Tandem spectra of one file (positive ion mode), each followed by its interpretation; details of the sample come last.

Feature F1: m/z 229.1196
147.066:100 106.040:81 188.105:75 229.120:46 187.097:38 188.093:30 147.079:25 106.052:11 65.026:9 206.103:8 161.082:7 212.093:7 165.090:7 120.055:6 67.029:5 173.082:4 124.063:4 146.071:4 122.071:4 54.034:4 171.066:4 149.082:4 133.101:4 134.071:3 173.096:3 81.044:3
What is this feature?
Tentative composition C11H13N6+. Retention 685 s.
Assigned peaks: 54.034 C3H4N+ | 67.029 C3H3N2+ | 106.040 C5H4N3+ | 106.052 C6H6N2+• | 120.055 C6H6N3+ | 122.071 C6H8N3+ | 146.071 C8H8N3+ loss of C3H5N3 | 147.066 C7H7N4+ loss of C4H6N2 | 147.079 C8H9N3+• | 161.082 C8H9N4+ loss of C3H4N2 | 173.082 C9H9N4+ loss of C2H4N2 | 187.097 C10H11N4+ loss of CH2N2 | 188.093 C9H10N5+ loss of C2H3N | 188.105 C10H12N4+• | 212.093 C11H10N5+ loss of NH3 | 229.120 C11H13N6+ (precursor)

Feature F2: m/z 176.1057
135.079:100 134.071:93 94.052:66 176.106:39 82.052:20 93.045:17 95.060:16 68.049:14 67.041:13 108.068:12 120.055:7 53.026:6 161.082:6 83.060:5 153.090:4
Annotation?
Fragments with one fitting formula: 161.082 C8H9N4+, 134.071 C7H8N3+, 120.055 C6H6N3+, 68.049 C4H6N+. Retention 687 s.

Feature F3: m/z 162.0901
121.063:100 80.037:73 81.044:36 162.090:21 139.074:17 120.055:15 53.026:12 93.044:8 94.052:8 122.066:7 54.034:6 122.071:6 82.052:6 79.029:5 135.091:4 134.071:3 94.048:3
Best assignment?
Fragments with one fitting formula: 122.071 C6H8N3+, 120.055 C6H6N3+, 93.044 C5H5N2+, 54.034 C3H4N+. Retention 687 s.

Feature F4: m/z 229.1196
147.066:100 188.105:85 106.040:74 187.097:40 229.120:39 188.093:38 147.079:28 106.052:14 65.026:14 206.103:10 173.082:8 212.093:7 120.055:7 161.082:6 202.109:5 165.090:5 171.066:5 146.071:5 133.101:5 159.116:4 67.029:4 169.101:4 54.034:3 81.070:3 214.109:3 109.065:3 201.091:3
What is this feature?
Tentative composition C11H13N6+. Retention 692 s.
Assigned peaks: 65.026 C4H3N+• | 106.040 C5H4N3+ | 106.052 C6H6N2+• | 120.055 C6H6N3+ | 146.071 C8H8N3+ loss of C3H5N3 | 147.066 C7H7N4+ loss of C4H6N2 | 147.079 C8H9N3+• | 161.082 C8H9N4+ loss of C3H4N2 | 171.066 C9H7N4+ loss of C2H6N2 | 173.082 C9H9N4+ loss of C2H4N2 | 187.097 C10H11N4+ loss of CH2N2 | 188.093 C9H10N5+ loss of C2H3N | 188.105 C10H12N4+• | 202.109 C10H12N5+ loss of HCN | 212.093 C11H10N5+ loss of NH3 | 229.120 C11H13N6+ (precursor)

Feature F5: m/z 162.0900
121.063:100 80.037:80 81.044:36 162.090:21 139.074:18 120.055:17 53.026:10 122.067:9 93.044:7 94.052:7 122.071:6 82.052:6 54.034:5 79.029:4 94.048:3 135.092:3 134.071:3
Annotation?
Fragments with one fitting formula: 122.071 C6H8N3+, 120.055 C6H6N3+, 93.044 C5H5N2+. Retention 694 s.

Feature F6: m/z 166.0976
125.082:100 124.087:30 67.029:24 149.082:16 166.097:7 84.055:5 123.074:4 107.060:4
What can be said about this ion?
Tentative composition C8H12N3O+. This spectrum alone may not be enough to confirm it. Much of the strong signal is not assigned to this ion. Retention 697 s.

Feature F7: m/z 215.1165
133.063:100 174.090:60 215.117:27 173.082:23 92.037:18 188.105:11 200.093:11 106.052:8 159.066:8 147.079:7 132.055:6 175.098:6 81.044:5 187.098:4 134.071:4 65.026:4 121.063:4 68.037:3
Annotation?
Neutral losses: HCN to 188.105. Fragments with one fitting formula: 173.082 C9H9N4+, 159.066 C8H7N4+, 81.044 C4H5N2+. Retention 698 s.

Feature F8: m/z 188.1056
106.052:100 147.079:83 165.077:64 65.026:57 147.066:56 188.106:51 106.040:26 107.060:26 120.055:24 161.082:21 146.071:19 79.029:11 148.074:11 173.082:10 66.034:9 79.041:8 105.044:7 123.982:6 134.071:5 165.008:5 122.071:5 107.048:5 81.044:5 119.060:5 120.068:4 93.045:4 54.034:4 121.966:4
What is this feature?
Fragments with one fitting formula: 173.082 C9H9N4+, 161.082 C8H9N4+, 147.066 C7H7N4+, 146.071 C8H8N3+, 134.071 C7H8N3+, 122.071 C6H8N3+, 120.055 C6H6N3+, 66.034 C4H4N+. Retention 698 s.

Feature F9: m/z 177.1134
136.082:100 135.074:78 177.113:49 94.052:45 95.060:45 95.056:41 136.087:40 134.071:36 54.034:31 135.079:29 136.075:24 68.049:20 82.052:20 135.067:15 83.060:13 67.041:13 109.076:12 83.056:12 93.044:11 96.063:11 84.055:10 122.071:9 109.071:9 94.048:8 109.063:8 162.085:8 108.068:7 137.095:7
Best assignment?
Tentative composition C9H13N4+. Retention 699 s.
Assigned peaks: 54.034 C3H4N+ | 68.049 C4H6N+ | 83.060 C4H7N2+ loss of C5H6N2 | 84.055 C3H6N3+ loss of C6H7N | 93.044 C5H5N2+ loss of C4H8N2 | 94.052 C5H6N2+• | 95.060 C5H7N2+ loss of C4H6N2 | 109.076 C6H9N2+ loss of C3H4N2 | 122.071 C6H8N3+ loss of C3H5N | 134.071 C7H8N3+ loss of C2H5N | 135.079 C7H9N3+• | 136.087 C7H10N3+ loss of C2H3N | 177.113 C9H13N4+ (precursor)

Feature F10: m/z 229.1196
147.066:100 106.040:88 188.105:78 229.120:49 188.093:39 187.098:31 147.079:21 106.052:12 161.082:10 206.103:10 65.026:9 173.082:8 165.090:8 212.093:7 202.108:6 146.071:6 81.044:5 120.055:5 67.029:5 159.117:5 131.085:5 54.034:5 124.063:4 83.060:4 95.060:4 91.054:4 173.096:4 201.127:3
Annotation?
Tentative composition C11H13N6+. Retention 699 s.
Assigned peaks: 54.034 C3H4N+ | 67.029 C3H3N2+ | 81.044 C4H5N2+ | 106.040 C5H4N3+ | 106.052 C6H6N2+• | 120.055 C6H6N3+ | 146.071 C8H8N3+ loss of C3H5N3 | 147.066 C7H7N4+ loss of C4H6N2 | 147.079 C8H9N3+• | 161.082 C8H9N4+ loss of C3H4N2 | 173.082 C9H9N4+ loss of C2H4N2 | 187.098 C10H11N4+ loss of CH2N2 | 188.093 C9H10N5+ loss of C2H3N | 188.105 C10H12N4+• | 202.108 C10H12N5+ loss of HCN | 212.093 C11H10N5+ loss of NH3 | 229.120 C11H13N6+ (precursor)

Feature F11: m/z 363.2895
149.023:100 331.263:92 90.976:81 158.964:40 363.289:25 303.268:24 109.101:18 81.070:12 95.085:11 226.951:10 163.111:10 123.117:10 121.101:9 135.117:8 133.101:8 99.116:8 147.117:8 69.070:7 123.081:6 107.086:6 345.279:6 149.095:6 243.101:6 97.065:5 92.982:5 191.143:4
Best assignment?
The ion is C23H39O3+. This scan alone may not settle the call. Retention 701 s.

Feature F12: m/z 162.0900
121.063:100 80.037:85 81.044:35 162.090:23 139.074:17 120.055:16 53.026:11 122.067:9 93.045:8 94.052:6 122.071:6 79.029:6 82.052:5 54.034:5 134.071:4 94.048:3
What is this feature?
Fragments with one fitting formula: 122.071 C6H8N3+, 120.055 C6H6N3+, 93.045 C5H5N2+, 54.034 C3H4N+. Retention 701 s.

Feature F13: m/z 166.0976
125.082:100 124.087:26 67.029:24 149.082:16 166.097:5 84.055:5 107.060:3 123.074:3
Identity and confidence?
Tentative composition C8H12N3O+. This spectrum alone may not be enough to confirm it. Much of the strong signal is not assigned to this ion. Retention 704 s.

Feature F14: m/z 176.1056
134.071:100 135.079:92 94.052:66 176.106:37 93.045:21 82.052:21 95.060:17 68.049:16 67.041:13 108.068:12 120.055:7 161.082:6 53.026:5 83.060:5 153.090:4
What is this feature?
Fragments with one fitting formula: 161.082 C8H9N4+, 134.071 C7H8N3+, 120.055 C6H6N3+, 68.049 C4H6N+. Retention 704 s.

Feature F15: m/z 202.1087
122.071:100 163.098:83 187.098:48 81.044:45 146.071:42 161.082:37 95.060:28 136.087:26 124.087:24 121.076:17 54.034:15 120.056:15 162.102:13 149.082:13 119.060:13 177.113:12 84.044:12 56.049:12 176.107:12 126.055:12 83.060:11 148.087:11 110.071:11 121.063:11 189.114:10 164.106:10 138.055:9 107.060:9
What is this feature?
The ion is C10H12N5+. This scan alone may not settle the call. Retention 709 s.
Assigned peaks: 54.034 C3H4N+ | 56.049 C3H6N+ | 81.044 C4H5N2+ | 83.060 C4H7N2+ | 95.060 C5H7N2+ | 107.060 C6H7N2+ loss of C4H5N3 | 110.071 C5H8N3+ loss of C5H4N2 | 119.060 C7H7N2+ loss of C3H5N3 | 120.056 C6H6N3+ loss of C4H6N2 | 121.063 C6H7N3+• | 121.076 C7H9N2+ loss of C3H3N3 | 122.071 C6H8N3+ loss of C4H4N2 | 124.087 C6H10N3+ loss of C4H2N2 | 136.087 C7H10N3+ loss of C3H2N2 | 146.071 C8H8N3+ loss of C2H4N2 | 148.087 C8H10N3+ loss of C2H2N2 | 149.082 C7H9N4+ loss of C3H3N | 161.082 C8H9N4+ loss of C2H3N | 162.102 C9H12N3+ loss of CN2 | 163.098 C8H11N4+ loss of C2HN

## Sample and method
MS platform: Orbitrap Fusion Lumos
Material: marine dissolved organic matter
Method: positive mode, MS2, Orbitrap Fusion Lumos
Dataset: DOM LCMS-Interlab Study 2021 Lab5, version 2
MassIVE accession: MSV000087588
